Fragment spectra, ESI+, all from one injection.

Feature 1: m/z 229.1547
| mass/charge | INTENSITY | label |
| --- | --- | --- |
| 70.0653 | 100 | C4H8N+ |
| 86.0964 | 38 | C5H12N+ |
| 201.1227 | 11 | C9H17N2O3+ |
| 229.1553 | 9 | precursor |
| 189.8232 | 6 |  |
| 89.8870 | 5 |  |
Result: Ion formula probably C11H21N2O3+. Likely class: Carboxylic acids and derivatives. RT 169 s.
Chance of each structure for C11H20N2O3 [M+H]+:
  0.30 Pro-ile, CCC(C)C(NC(=O)C1CCCN1)C(=O)O
  0.70 something else

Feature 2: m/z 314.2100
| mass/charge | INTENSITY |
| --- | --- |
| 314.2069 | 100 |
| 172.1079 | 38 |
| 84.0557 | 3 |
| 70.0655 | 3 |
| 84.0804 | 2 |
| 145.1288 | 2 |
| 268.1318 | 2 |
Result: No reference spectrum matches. No formula scored well. Small ions: 84.0804 C5H10N+, 84.0557 C3H6N3+, 70.0655 C4H8N+. RT 169 s.

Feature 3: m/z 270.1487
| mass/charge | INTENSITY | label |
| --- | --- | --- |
| 270.1487 | 100 | precursor |
| 170.0959 | 62 | C12H12N+ |
| 204.1024 | 13 | C12H14NO2+ |
| 101.0597 | 10 | C5H9O2+ |
| 212.0684 | 7 |  |
| 182.2096 | 7 |  |
| 84.0806 | 7 | C5H10N+ |
| 88.0152 | 7 |  |
| 86.0964 | 6 | C5H12N+ |
| 70.0656 | 6 | C4H8N+ |
Result: C17H20NO2+; most likely C17H19NO2 as [M+H]+. No structure assigned. RT 171 s.

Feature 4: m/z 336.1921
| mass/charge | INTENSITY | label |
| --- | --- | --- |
| 336.1907 | 100 | precursor |
| 101.0595 | 57 | C5H9O2+ |
| 209.1279 | 20 | C11H17N2O2+ |
| 55.0546 | 8 | C4H7+ |
| 86.0964 | 6 | C5H12N+ |
| 83.0492 | 5 | C5H7O+ |
| 250.8464 | 4 |  |
| 167.8618 | 4 |  |
Result: C17H26N3O4+; most likely C17H25N3O4 as [M+H]+. No structure assigned. A better scan would help confirm this. RT 171 s.
Chance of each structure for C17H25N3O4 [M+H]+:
  0.42 Ile-Gly-Phe, CCC(C)C(N)C(=O)NCC(=O)NC(Cc1ccccc1)C(=O)O
  0.11 Leu-Gly-Phe, CC(C)CC(N)C(=O)NCC(=O)NC(Cc1ccccc1)C(=O)O
  0.47 something else

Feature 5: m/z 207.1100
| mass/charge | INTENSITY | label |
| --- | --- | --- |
| 165.1022 | 100 | C9H13N2O+ |
| 207.1135 | 50 | precursor |
| 84.9598 | 32 |  |
| 143.9968 | 6 |  |
| 149.0598 | 5 | C9H9O2+ |
| 125.9865 | 4 |  |
| 147.0800 | 4 |  |
| 193.1019 | 3 |  |
| 184.0984 | 3 |  |
| 66.8808 | 3 |  |
Result: C11H15N2O2+; most likely C11H14N2O2 as [M+H]+. No structure assigned. RT 172 s.

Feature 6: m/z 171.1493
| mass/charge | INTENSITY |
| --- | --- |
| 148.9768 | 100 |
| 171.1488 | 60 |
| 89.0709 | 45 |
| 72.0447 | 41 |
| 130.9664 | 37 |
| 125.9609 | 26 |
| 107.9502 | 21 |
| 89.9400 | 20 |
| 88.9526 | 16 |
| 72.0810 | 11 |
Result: Ion formula probably C9H19N2O+. Much of the strong signal is not assigned to this ion. RT 174 s.

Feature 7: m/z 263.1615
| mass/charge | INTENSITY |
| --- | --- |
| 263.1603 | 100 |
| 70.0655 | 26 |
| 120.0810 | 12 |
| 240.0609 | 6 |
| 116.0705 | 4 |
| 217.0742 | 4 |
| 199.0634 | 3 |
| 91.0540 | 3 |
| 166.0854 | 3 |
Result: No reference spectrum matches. No formula scored well. Small ions: 116.0705 C5H10NO2+, 70.0655 C4H8N+. RT 178 s.

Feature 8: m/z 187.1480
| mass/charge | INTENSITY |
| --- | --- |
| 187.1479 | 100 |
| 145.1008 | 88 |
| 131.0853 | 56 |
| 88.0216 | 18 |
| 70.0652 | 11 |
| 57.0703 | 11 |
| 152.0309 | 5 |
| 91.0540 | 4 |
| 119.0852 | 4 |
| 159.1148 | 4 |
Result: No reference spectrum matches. No formula scored well. Losses from the precursor: C3H6 to 145.1008, C4H8 to 131.0853. Small ions: 145.1008 C11H13+, 131.0853 C10H11+, 91.0540 C7H7+, 57.0703 C4H9+. RT 178 s.

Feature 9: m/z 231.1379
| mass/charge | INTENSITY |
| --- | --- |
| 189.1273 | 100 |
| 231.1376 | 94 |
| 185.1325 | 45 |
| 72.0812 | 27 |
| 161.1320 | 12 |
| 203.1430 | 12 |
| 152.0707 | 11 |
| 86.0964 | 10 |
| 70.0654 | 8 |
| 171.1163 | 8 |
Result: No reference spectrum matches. No formula scored well. Losses from the precursor: CO to 203.1430, C2H2O to 189.1273, CH2O2 to 185.1325. Small ions: 171.1163 C13H15+, 161.1320 C12H17+, 86.0964 C5H12N+, 72.0812 C4H10N+, 70.0654 C4H8N+. RT 179 s.

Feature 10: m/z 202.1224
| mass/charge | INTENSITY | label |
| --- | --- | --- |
| 202.1222 | 100 | precursor |
| 174.0906 | 28 | C11H12NO+ |
| 86.0964 | 13 | C5H12N+ |
| 159.1164 | 10 | C12H15+ |
| 70.0653 | 4 | C4H8N+ |
| 87.0553 | 3 |  |
| 173.1278 | 3 |  |
| 100.0745 | 3 |  |
Result: C13H16NO+; most likely C13H15NO as [M+H]+. No structure assigned. RT 180 s.

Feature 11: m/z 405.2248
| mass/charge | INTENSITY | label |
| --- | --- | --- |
| 405.2243 | 100 | precursor |
| 387.2139 | 10 | C21H32NaO5+ |
| 388.2169 | 2 |  |
Result: C21H34NaO6+; most likely C21H34O6 as [M+Na]+. No structure assigned. RT 181 s.
Chance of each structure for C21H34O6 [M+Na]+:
  0.16 Sarcostin, CC(O)C1(O)CCC2(O)C3(O)CC=C4CC(O)CCC4(C)C3CC(O)C12C
  0.03 CC(O)C1(O)CCC2(O)C3CC=C4CC(O)CCC4(C)C3C(O)C2(O)C1C
  0.81 something else

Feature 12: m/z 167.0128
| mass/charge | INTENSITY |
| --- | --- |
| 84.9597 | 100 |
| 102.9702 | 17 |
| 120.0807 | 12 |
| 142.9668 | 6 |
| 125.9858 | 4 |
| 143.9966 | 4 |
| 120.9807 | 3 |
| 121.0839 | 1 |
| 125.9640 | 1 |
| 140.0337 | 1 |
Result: Reads as calcium adduct ion (CaC5H7N2O2+). RT 182 s.

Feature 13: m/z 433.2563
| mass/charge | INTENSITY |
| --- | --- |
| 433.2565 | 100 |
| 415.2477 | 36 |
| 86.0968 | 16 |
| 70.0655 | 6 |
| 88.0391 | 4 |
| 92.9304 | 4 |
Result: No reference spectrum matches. No formula scored well. Small ions: 88.0391 C3H6NO2+, 86.0968 C5H12N+, 70.0655 C4H8N+. RT 185 s.

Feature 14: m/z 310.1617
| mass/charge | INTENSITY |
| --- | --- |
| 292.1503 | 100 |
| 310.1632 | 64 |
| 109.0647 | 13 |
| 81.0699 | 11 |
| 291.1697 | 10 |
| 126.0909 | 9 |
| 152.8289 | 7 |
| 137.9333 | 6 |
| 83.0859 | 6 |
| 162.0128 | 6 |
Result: Ion formula probably C14H25NNaO5+. A better scan would help confirm this. RT 186 s.

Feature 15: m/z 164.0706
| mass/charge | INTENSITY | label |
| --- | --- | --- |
| 136.0756 | 100 | C8H10NO+ |
| 164.0704 | 23 | precursor |
| 137.0792 | 5 |  |
| 100.0244 | 3 |  |
| 93.0701 | 3 |  |
| 91.0543 | 2 |  |
| 140.0703 | 1 |  |
| 108.0806 | 1 |  |
| 95.0491 | 1 |  |
Result: Composition C9H10NO2+; not identified further. A better scan would help confirm this. RT 186 s.

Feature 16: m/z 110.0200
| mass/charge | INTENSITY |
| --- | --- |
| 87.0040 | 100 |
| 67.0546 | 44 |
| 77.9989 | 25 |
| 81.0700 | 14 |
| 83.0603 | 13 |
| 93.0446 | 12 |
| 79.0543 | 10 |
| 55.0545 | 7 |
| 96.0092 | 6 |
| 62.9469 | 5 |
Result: Reads as magnesium adduct ion (MgC2H4N3O+). A better scan would help confirm this. RT 187 s.

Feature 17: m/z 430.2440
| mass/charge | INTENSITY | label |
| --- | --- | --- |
| 216.1228 | 100 | C10H18NO4+ |
| 430.2413 | 37 | precursor |
| 86.0964 | 32 | C5H12N+ |
| 159.0651 | 28 | C7H11O4+ |
| 123.1166 | 14 | C9H15+ |
| 84.0807 | 9 | C5H10N+ |
| 81.0700 | 9 | C6H9+ |
| 115.0389 | 8 | C5H7O3+ |
| 200.7625 | 7 |  |
| 102.8854 | 7 |  |
Result: Ion formula probably C21H36NO8+. RT 188 s.
Chance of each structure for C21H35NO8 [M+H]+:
  0.14 CC1(C)CC(OC(=O)CCCC(=O)O)CC(C)(C)N1CCOC(=O)CCCC(=O)O (in silico)
  0.86 something else

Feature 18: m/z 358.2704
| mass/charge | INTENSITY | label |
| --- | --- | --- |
| 86.0964 | 100 | C5H12N+ |
| 199.1804 | 33 | C11H23N2O+ |
| 204.0628 | 21 |  |
| 206.0422 | 6 |  |
| 57.8949 | 4 |  |
Result: C18H36N3O4+; most likely C18H35N3O4 as [M+H]+. No structure assigned. A better scan would help confirm this. RT 190 s.
Chance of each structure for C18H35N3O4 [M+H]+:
  0.10 Leu-leu-leu, CC(C)CC(N)C(=O)NC(CC(C)C)C(=O)NC(CC(C)C)C(=O)O
  0.90 something else

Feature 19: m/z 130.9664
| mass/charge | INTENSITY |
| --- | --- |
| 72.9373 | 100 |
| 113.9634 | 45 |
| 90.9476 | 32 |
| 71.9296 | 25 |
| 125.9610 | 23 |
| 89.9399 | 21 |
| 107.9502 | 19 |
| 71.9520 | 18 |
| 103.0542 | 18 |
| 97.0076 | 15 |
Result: Reads as inorganic or metal-containing ion. RT 191 s.

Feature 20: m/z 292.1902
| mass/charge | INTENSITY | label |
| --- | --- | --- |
| 292.1899 | 100 | precursor |
| 230.1530 | 9 | C15H20NO+ |
| 168.1022 | 2 | C9H14NO2+ |
| 169.8330 | 1 |  |
| 230.1326 | 1 |  |
| 51.9529 | 1 |  |
Result: C17H26NO3+; most likely C17H25NO3 as [M+H]+. No structure assigned. RT 194 s.

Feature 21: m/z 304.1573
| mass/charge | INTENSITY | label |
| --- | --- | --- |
| 180.1017 | 100 | C10H14NO2+ |
| 124.0758 | 20 |  |
| 166.0858 | 17 | C9H12NO2+ |
| 181.1048 | 12 |  |
| 138.0912 | 9 |  |
| 191.1064 | 5 | C12H15O2+ |
| 287.1303 | 4 |  |
| 95.0852 | 3 |  |
| 117.9233 | 3 |  |
| 245.1625 | 3 |  |
Result: Composition C14H26NO4S+; not identified further. A better scan would help confirm this. RT 194 s.

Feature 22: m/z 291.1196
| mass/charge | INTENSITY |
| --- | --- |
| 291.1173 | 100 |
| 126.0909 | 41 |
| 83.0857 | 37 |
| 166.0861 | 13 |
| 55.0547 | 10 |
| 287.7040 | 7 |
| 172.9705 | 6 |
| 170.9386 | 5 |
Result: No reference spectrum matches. No formula scored well. Small ions: 166.0861 C9H12NO2+, 126.0909 C7H12NO+, 83.0857 C6H11+, 55.0547 C4H7+. RT 195 s.

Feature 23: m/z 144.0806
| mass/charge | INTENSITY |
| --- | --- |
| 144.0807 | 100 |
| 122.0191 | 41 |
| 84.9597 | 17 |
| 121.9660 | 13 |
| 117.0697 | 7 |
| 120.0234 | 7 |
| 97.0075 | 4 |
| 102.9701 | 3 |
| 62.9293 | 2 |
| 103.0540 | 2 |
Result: Composition C10H10N+; not identified further. May be an in-source fragment. RT 197 s.

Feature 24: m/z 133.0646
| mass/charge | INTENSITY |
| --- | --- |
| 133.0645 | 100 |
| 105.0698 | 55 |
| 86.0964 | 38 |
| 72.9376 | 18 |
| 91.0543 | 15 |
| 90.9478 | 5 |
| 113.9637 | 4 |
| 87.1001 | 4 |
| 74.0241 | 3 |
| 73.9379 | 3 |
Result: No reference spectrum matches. No formula scored well. Losses from the precursor: CO to 105.0698, C2H2O to 91.0543. Small ions: 105.0698 C8H9+, 91.0543 C7H7+, 86.0964 C5H12N+. RT 197 s.

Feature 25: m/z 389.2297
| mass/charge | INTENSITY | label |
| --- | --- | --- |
| 389.2296 | 100 | precursor |
| 371.2190 | 31 | C21H32NaO4+ |
| 372.2233 | 4 |  |
| 97.0642 | 1 |  |
| 137.0587 | 1 |  |
Result: [M+Na]+ of C21H34O5; a weak lead is Arbaprostil, CCCCCC(C)(O)C=CC1C(O)CC(=O)C1CC=CCCCC(=O)O or something close to it. RT 197 s.
Chance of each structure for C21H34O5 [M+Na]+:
  0.48 Arbaprostil, CCCCCC(C)(O)C=CC1C(O)CC(=O)C1CC=CCCCC(=O)O
  0.08 15(R)-15-methyl Prostaglandin D2, CCCCCC(C)(O)C=CC1C(=O)CC(O)C1CC=CCCCC(=O)O
  0.08 CCCCC(C)C(O)C=CC1C(O)CC(=O)C1CC=CCCCC(=O)O
  0.36 something else

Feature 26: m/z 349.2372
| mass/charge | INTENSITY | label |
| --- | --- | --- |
| 349.2373 | 100 | precursor |
| 295.2047 | 11 | C21H27O+ |
| 283.2050 | 10 | C20H27O+ |
| 301.2160 | 9 | C20H29O2+ |
| 313.2154 | 7 | C21H29O2+ |
| 331.2251 | 7 |  |
| 241.1949 | 6 | C18H25+ |
| 107.0855 | 6 | C8H11+ |
| 147.1167 | 6 | C11H15+ |
| 285.2198 | 5 |  |
Result: Tentatively Alfadolone, CC12CC(=O)C3C(CCC4CC(O)CCC43C)C1CCC2C(=O)CO (C21H32O4, [M+H]+). RT 197 s.
Chance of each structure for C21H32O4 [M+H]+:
  0.61 Alfadolone, CC12CC(=O)C3C(CCC4CC(O)CCC43C)C1CCC2C(=O)CO
  0.07 CC(=O)C1(O)CCC2C3CCC4CC(O)CCC4(C)C3C(=O)CC21C
  0.05 CC12CCCCC1CCC1C2C2CC3(C(O)O2)C(C(=O)CO)CCC13
  0.04 CC12CCC(O)CC1CCC1C2C(=O)CC2(C)C1CCC(=O)C2(C)O
  0.23 something else

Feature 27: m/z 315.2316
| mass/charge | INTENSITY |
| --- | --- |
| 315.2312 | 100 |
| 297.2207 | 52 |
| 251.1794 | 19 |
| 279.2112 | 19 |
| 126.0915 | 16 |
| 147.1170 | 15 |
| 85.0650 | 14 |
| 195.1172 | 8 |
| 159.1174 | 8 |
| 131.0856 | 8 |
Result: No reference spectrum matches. No formula scored well. Losses from the precursor: H2O to 297.2207, 2 H2O to 279.2112. Small ions: 147.1170 C11H15+, 131.0856 C10H11+, 85.0650 C5H9O+. RT 198 s.

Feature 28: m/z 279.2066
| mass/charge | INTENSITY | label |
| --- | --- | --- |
| 279.2074 | 100 | precursor |
| 101.0596 | 35 | C5H9O2+ |
| 55.0547 | 24 | C4H7+ |
| 179.1542 | 20 | C11H19N2+ |
| 223.1478 | 18 |  |
| 123.0916 | 10 | C7H11N2+ |
| 80.9479 | 6 |  |
| 70.0654 | 6 | C4H8N+ |
| 83.0491 | 4 | C5H7O+ |
Result: Ion formula probably C16H27N2O2+. RT 199 s.

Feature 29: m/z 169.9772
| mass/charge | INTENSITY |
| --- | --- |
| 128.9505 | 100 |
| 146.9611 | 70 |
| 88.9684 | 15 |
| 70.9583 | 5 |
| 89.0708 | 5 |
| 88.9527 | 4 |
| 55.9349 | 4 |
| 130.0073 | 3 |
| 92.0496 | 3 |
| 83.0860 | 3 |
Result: Reads as inorganic or metal-containing ion. RT 201 s.

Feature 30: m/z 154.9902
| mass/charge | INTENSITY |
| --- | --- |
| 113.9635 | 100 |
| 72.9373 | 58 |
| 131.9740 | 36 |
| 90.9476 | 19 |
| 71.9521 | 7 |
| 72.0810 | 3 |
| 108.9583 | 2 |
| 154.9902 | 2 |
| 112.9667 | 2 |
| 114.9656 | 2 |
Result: Reads as inorganic or metal-containing ion. RT 202 s.

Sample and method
Source: Rattus
Instrument: Q Exactive
Preparation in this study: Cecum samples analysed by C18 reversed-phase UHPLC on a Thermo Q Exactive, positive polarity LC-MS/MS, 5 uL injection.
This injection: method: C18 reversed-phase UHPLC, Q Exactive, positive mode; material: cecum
Dataset: SEED - Rat Cecum
